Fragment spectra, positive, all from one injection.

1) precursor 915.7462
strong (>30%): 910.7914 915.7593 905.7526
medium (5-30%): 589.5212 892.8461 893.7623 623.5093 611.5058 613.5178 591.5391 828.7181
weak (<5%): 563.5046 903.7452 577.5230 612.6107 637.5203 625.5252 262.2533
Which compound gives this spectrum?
Composition C58H100NaO6+; not identified further. This ion alone may not settle the call. Much of the strong signal is not assigned to this ion. RT 10.3 min.

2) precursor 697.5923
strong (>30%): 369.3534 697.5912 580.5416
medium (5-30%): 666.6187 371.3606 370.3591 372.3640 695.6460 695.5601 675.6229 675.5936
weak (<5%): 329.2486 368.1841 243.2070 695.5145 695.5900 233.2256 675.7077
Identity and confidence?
Fragments: 369.3534 C27H45+, 329.2486 C22H33O2+. Probably CE 22:6, C49H76O2, as [M+H]+. RT 10.8 min.

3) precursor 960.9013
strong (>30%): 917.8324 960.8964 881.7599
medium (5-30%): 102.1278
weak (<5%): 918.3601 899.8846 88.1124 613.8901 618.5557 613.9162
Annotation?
Tentative composition C61H118NO6+. This scan alone may not settle the call. Estimated probability 0.77. RT 10.6 min.

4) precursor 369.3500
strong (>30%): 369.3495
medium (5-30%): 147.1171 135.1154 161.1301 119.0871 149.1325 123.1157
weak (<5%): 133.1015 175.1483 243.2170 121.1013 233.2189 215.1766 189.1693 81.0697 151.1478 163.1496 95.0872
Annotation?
Small ions: 149.1325 C11H17+, 147.1171 C11H15+, 133.1015 C10H13+. Formula: undetermined. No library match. RT 10.3 min.

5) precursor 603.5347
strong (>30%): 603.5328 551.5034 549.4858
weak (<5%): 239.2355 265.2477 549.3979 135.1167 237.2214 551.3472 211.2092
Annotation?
Fragments: 551.5034 C35H67O4+, 549.4858 C35H65O4+, 239.2355 C16H31O+. Tentative composition C39H71O4+. RT 10.3 min.

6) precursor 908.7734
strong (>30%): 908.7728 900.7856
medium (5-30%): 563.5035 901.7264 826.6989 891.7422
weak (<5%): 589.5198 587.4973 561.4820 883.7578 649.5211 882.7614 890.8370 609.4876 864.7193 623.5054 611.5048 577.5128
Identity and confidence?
Neutral losses: NH3 to 891.7422. Composition C58H102NO6+; not identified further. RT 10.1 min.

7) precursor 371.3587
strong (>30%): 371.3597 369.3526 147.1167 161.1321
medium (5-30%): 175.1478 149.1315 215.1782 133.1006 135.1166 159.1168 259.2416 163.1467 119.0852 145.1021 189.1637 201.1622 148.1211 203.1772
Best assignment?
Small ions: 161.1321 C12H17+, 147.1167 C11H15+, 133.1006 C10H13+. Formula: undetermined. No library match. RT 10.5 min.

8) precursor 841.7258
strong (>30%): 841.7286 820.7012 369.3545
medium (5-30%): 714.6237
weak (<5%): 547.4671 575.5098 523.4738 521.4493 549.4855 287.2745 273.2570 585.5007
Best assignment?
Tentative composition C54H97O6+. This scan alone may not settle the call. RT 10.4 min.

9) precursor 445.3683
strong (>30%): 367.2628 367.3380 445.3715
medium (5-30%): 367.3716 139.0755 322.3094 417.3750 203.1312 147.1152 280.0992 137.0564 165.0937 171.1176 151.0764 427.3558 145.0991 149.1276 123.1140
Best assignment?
Small ions: 171.1176 C13H15+, 151.0764 C9H11O2+, 149.1276 C6H17N2O2+. Formula: undetermined. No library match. RT 10.8 min.

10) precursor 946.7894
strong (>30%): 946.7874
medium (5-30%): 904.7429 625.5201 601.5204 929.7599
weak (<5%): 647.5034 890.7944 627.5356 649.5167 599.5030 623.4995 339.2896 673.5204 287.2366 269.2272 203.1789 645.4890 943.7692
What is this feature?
Neutral losses: NH3 to 929.7599, C3H6 to 904.7429. Tentative composition C61H104NO6+. This scan alone may not settle the call. Estimated probability 0.90. RT 10.1 min.

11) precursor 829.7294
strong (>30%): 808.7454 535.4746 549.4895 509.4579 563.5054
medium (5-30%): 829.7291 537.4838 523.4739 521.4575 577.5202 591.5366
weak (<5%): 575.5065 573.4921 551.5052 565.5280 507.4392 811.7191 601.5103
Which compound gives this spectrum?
Tentative composition C53H97O6+. Estimated probability 0.60. RT 10.2 min.

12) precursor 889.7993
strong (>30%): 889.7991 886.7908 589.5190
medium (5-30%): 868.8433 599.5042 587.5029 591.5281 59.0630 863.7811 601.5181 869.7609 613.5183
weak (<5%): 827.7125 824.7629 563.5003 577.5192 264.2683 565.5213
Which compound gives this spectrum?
Composition C55H105N2O6+; not identified further. This ion alone may not settle the call. RT 10.3 min.

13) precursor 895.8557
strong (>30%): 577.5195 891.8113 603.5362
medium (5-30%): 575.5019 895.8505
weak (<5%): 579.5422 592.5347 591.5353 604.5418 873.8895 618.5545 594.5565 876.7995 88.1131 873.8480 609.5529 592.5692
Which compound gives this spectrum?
Tentative composition C56H112NO6+. The selected precursor is its M+1 isotope peak. RT 10.6 min.

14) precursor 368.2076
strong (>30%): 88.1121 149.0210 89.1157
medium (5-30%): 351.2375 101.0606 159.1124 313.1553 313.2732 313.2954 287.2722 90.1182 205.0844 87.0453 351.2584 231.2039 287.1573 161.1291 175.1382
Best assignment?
Peaks explained: 205.0844 C12H13O3+, 101.0606 C5H9O2+, 88.1121 C5H14N+. Tentative composition C19H30NO6+. RT 10.7 min.

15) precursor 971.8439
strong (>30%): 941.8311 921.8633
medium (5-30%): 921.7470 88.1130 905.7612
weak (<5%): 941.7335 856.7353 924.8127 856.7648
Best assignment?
Neutral losses: CH2O to 941.8311. Small ions: 88.1130 C5H14N+. Formula: undetermined. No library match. RT 10.5 min.

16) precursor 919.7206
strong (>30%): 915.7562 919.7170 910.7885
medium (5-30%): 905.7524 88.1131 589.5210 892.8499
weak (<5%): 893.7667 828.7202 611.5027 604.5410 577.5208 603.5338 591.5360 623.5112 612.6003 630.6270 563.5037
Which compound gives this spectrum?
Composition C57H100KO6+; not identified further. This ion alone may not settle the call. Much of the strong signal is not assigned to this ion. RT 10.3 min.

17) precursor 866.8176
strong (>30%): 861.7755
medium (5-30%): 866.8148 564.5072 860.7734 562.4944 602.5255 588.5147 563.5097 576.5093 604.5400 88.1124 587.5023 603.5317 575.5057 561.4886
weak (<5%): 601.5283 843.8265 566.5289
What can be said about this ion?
Tentative composition C54H108NO6+. RT 10.3 min.

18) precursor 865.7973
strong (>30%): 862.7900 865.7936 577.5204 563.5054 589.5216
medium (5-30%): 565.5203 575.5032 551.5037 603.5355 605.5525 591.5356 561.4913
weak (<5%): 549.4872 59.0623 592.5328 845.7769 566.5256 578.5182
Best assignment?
Tentative composition C53H105N2O6+. This ion alone may not settle the call. Estimated probability 0.55. RT 10.5 min.

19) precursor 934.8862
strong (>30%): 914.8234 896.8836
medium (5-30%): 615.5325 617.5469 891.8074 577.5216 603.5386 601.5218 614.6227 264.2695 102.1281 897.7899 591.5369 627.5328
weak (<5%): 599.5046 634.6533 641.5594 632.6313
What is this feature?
Tentative composition C59H116NO6+. Much of the strong signal is not assigned to this ion. RT 10.6 min.

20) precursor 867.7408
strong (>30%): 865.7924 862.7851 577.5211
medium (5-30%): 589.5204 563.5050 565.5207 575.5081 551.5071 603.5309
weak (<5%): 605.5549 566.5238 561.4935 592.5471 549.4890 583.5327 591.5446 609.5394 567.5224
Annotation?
Composition C54H100NaO6+; not identified further. This ion alone may not settle the call. Much of the strong signal is not assigned to this ion. RT 10.5 min.

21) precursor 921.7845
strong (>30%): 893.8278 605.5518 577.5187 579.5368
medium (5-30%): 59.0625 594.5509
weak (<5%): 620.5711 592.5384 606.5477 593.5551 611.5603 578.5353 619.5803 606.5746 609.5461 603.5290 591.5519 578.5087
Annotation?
Composition C58H106NaO6+; not identified further. Likely class: Glycerolipids. This ion alone may not settle the call. Estimated probability 0.94. RT 10.8 min.

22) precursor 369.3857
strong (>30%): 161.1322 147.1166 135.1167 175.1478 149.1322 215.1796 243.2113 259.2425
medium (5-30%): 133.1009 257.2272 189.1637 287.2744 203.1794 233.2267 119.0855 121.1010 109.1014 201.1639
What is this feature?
Small ions: 161.1322 C12H17+, 147.1166 C11H15+, 135.1167 C10H15+. Candidate ion formulas, none certain: C23H49N2O+ 0.11. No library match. RT 10.7 min.

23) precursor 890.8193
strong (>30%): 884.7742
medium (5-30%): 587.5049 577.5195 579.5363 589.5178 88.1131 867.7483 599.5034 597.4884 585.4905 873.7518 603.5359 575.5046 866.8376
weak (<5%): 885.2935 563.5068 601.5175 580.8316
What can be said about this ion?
Composition C56H108NO6+; not identified further. This scan alone may not settle the call. RT 10.1 min.

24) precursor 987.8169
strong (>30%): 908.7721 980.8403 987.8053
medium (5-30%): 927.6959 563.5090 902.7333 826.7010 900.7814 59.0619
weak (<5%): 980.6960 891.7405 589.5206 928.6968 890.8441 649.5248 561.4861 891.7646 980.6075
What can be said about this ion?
Tentative composition C63H107N2O6+. This ion alone may not settle the call. Estimated probability 0.84. RT 10.1 min.

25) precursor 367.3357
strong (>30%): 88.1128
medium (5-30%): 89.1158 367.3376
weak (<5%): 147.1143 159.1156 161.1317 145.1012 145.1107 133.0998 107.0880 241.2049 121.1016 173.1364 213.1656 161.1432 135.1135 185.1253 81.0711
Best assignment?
Small ions: 88.1128 C5H14N+. Candidate ion formulas, none certain: C22H43N2O2+ 0.30. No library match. RT 10.5 min.

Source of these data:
Method: QTOF positive mode
Run type: pooled QC
Title: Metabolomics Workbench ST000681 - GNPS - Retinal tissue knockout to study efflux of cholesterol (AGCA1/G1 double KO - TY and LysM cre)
